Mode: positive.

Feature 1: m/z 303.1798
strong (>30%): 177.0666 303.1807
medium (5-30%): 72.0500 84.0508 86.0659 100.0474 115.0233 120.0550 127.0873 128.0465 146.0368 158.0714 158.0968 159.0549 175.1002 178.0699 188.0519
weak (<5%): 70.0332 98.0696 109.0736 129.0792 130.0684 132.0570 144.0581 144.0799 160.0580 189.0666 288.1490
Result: Fragments with one fitting formula: 127.0873 C6H11N2O+, 120.0550 C6H6N3+. No formula scored well. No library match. RT = 119 s

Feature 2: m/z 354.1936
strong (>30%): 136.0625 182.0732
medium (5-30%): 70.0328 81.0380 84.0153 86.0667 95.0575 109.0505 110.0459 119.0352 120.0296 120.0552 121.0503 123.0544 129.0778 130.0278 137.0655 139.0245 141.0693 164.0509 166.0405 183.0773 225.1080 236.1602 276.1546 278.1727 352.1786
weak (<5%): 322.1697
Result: Fragments with one fitting formula: 141.0693 C11H9+, 120.0552 C6H6N3+. Candidate ion formulas, none certain: C19H24N5O2+ 0.24. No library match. RT = 120 s

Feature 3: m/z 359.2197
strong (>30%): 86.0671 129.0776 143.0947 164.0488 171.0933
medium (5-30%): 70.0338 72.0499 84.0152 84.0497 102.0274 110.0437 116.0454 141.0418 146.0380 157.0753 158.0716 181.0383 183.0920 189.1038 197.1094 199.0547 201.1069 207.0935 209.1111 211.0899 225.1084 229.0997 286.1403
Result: Fragments with one fitting formula: 157.0753 C10H9N2+. No formula scored well. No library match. RT = 120 s

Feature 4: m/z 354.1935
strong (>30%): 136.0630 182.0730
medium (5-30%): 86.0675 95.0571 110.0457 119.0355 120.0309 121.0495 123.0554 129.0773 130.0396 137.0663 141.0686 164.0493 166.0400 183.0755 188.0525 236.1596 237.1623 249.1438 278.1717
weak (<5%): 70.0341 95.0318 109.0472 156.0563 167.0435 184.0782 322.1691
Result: Fragments with one fitting formula: 130.0396 C7H4N3+, 123.0554 C6H7N2O+. Candidate ion formulas, none certain: C19H24N5O2+ 0.24. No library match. RT = 123 s

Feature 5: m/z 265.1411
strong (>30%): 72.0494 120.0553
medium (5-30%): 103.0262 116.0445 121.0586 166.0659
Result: Fragments with one fitting formula: 120.0553 C6H6N3+. No formula scored well. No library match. RT = 126 s

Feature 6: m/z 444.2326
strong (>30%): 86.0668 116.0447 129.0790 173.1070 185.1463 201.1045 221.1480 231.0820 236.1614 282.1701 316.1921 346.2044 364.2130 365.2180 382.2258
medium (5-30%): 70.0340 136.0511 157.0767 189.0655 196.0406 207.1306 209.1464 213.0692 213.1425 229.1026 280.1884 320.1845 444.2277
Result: Fragments with one fitting formula: 173.1070 C11H13N2+. No formula scored well. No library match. RT = 127 s

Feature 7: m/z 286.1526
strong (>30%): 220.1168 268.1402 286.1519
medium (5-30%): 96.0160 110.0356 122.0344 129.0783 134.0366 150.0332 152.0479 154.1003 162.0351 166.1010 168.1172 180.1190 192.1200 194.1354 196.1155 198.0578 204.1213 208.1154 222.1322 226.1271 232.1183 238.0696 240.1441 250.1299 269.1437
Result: Precursor loses 2 H2O to 250.1299. Fragments with one fitting formula: 122.0344 C5H4N3O+. Candidate ion formulas, none certain: C11H20N5O4+ 0.39. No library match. RT = 131 s

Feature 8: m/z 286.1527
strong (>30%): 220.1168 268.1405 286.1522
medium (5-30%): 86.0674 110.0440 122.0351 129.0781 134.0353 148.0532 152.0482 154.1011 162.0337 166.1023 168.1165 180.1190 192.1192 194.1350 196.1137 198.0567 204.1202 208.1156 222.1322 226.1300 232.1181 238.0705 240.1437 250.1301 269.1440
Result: Precursor loses H2O to 268.1405, 2 H2O to 250.1301. No formula scored well. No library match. RT = 132 s

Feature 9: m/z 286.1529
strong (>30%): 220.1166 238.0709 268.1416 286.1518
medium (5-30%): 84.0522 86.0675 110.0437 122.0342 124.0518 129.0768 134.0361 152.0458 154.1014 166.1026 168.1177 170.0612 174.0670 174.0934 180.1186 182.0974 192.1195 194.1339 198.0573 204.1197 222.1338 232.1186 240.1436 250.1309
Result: Precursor loses H2O to 268.1416, 2 H2O to 250.1309. Fragments with one fitting formula: 122.0342 C5H4N3O+. No formula scored well. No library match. RT = 134 s

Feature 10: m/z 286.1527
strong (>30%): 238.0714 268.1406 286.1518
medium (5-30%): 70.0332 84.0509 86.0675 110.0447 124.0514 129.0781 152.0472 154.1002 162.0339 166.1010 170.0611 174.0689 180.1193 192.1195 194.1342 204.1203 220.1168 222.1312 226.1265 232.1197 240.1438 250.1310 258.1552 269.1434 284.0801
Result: Precursor loses H2O to 268.1406, 2 H2O to 250.1310, 3 H2O to 232.1197. No formula scored well. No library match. RT = 136 s

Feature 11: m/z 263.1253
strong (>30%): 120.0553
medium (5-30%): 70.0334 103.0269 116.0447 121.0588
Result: Fragments with one fitting formula: 120.0553 C6H6N3+. Candidate ion formulas, none certain: C11H15N6O2+ 0.09. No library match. RT = 137 s

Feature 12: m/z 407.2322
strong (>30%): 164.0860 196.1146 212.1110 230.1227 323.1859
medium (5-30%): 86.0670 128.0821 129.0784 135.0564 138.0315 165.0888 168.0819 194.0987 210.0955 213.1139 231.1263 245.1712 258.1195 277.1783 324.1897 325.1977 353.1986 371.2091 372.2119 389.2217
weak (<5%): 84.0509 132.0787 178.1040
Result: Precursor loses 2 H2O to 371.2091, 3 H2O to 353.1986. No formula scored well. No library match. RT = 138 s

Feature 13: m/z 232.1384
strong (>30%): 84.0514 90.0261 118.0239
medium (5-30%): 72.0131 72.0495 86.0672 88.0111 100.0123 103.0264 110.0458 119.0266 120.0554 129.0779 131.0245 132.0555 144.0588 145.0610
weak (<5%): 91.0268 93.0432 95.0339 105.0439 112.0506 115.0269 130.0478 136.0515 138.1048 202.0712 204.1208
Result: No formula scored well. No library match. RT = 145 s

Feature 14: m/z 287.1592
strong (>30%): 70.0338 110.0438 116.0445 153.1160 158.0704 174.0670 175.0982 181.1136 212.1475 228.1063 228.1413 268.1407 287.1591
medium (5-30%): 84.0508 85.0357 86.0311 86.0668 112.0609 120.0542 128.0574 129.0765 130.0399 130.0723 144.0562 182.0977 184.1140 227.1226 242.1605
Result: No formula scored well. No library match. RT = 146 s

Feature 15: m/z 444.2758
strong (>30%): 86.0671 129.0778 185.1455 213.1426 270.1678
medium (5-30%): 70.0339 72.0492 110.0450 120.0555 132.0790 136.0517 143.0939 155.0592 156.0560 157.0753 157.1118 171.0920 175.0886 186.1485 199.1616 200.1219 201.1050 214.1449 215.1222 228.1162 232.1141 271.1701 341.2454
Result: Fragments with one fitting formula: 171.0920 C11H11N2+, 157.0753 C10H9N2+, 120.0555 C6H6N3+. No formula scored well. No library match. RT = 149 s

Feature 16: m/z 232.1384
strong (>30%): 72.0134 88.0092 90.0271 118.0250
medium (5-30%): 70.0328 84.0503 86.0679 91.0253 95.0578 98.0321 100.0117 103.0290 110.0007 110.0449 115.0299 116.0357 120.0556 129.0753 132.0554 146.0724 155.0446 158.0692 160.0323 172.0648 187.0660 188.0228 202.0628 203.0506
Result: No formula scored well. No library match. RT = 150 s

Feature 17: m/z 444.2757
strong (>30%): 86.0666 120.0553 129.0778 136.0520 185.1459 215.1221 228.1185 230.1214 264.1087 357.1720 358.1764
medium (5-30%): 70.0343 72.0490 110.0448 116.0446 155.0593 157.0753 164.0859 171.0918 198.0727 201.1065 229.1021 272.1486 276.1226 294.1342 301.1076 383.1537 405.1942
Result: Fragments with one fitting formula: 171.0918 C11H11N2+, 157.0753 C10H9N2+, 120.0553 C6H6N3+. No formula scored well. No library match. RT = 152 s

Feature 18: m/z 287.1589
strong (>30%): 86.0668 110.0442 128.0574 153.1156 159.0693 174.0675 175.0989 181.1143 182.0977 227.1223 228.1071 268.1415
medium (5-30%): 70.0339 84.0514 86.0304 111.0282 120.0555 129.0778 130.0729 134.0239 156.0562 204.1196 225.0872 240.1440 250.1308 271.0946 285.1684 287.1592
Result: Fragments with one fitting formula: 120.0555 C6H6N3+. No formula scored well. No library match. RT = 152 s

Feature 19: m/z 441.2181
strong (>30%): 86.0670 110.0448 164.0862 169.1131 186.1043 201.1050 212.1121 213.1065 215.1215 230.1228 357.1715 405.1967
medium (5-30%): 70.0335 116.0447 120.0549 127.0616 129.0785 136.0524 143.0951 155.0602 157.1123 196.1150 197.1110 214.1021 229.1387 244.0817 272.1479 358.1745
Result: Precursor loses 2 H2O to 405.1967. Fragments with one fitting formula: 120.0549 C6H6N3+. No formula scored well. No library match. RT = 158 s

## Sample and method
Species: Cortinarius californicus
Instrument: impact HD
Study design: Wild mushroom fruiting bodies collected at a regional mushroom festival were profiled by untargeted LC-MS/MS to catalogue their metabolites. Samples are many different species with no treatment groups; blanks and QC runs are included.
Setting: wild collected, mushroom festival, rural
Material: mushroom fruiting body tissue
Extract: methanol
Data set: Mount Pisgah Mushrooms 2019 Samples
